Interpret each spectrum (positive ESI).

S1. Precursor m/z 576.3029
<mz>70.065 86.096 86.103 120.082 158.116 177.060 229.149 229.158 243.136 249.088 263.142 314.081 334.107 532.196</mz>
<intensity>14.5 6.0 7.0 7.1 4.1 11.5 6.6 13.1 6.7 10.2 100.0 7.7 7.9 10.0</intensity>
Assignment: Small ions: 86.096 C5H12N+, 70.065 C4H8N+. Eluted at 15.4 min.

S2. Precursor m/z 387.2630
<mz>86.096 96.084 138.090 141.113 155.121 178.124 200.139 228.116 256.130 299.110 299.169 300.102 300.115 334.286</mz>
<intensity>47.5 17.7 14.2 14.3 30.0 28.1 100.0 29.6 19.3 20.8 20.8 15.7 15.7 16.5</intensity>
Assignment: Small ions: 86.096 C5H12N+. Eluted at 15.4 min.

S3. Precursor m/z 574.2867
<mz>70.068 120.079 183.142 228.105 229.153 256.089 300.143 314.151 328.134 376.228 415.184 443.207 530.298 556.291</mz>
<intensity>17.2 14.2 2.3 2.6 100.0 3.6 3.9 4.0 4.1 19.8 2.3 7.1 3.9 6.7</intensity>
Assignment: C28H40N5O8+; most likely C28H39N5O8 as [M+H]+. No structure assigned. Eluted at 15.5 min.
Peak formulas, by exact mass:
  376.228 C25H30NO2+
  314.151 C17H20N3O3+

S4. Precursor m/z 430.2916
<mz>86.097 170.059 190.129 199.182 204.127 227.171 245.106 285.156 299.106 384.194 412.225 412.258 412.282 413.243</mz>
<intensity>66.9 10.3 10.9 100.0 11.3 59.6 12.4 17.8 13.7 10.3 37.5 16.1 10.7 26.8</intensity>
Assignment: Precursor loses H2O to 412.282. Small ions: 86.097 C5H12N+. Eluted at 15.5 min.

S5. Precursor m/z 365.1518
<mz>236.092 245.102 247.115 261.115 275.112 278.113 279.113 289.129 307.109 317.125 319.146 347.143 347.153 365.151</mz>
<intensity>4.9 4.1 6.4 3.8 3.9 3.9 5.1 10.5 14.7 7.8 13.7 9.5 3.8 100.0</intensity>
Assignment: Precursor loses H2O to 347.143, CH2O2 to 319.146. Eluted at 15.5 min.

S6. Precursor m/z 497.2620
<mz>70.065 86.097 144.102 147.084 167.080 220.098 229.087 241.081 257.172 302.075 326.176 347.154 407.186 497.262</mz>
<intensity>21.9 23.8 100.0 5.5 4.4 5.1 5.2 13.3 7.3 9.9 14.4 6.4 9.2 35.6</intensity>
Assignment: Small ions: 86.097 C5H12N+, 70.065 C4H8N+. Eluted at 15.5 min.

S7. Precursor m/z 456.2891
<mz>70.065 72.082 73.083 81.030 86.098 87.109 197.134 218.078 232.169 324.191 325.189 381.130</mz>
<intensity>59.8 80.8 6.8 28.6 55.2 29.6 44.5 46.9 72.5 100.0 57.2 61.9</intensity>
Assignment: C22H39N4O6+; most likely C22H38N4O6 as [M+H]+. No structure assigned. The selected precursor is its M+1 isotope peak. Eluted at 15.5 min.

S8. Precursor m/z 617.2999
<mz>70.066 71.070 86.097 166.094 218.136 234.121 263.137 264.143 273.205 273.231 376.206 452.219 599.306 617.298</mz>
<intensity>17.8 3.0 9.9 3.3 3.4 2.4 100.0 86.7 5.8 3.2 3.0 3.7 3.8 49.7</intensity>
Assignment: Small ions: 86.097 C5H12N+, 70.066 C4H8N+. Eluted at 15.5 min.

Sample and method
Source given for the study: vinegar
Acquired on: Agilent 5977B,  TripleTOF5600
Sample metadata: material: commercial vinegar
Project: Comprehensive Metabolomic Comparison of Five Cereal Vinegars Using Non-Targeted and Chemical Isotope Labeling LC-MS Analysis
